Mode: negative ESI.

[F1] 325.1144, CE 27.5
{"moz": [59.014,169.014,125.025,184.010,93.035,71.014,89.025,101.025,163.061,168.006,183.015,107.014,111.045,73.030], "i": [100,70,61,43,18,18,13,10,9,8,8,7,6,6], "annotation": ["C2H3O2-","C7H5O5-","C6H5O3-","","C6H5O-","C3H3O2-","C3H5O3-","C4H5O3-","C6H11O5-","","C4H7O8-","","C6H7O2-","C3H5O2-"]}
Ion formula probably C12H21O10-.

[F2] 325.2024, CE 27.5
{"moz": [325.203,307.191,111.082,295.097,59.014,149.061,310.085,280.075,289.181,151.114,137.098,310.122,209.117,125.097], "i": [100,34,21,18,16,15,12,12,12,11,10,10,9,9], "annotation": ["precursor","C18H27O4- (H2O lost)","C7H11O-","","C2H3O2-","C9H9O2-","","","C18H25O3- (2 H2O lost)","C10H15O-","C9H13O-","","","C8H13O-"]}
Tentatively the lipid FA 18:3;O3 (C18H30O5, [M-H]-).

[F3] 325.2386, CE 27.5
{"moz": [249.222,293.212,183.012,325.238,294.217,250.225,184.016,197.027,311.223,307.264,57.034,79.957,119.050,216.012], "i": [100,83,57,25,6,5,3,3,3,2,2,2,2,1], "annotation": ["C17H29O- (C2H4O3 lost)","C18H29O3- (CH4O lost)","","precursor","","","","","","","","","",""]}
Ion formula probably C19H33O4-. The call may need more than this one scan.

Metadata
Study organism: Callistemon rigidus
Acquired on: Q Exactive
Title: Reference metabolome of Callistemon rigidus, several tissues, redundant spectra removed
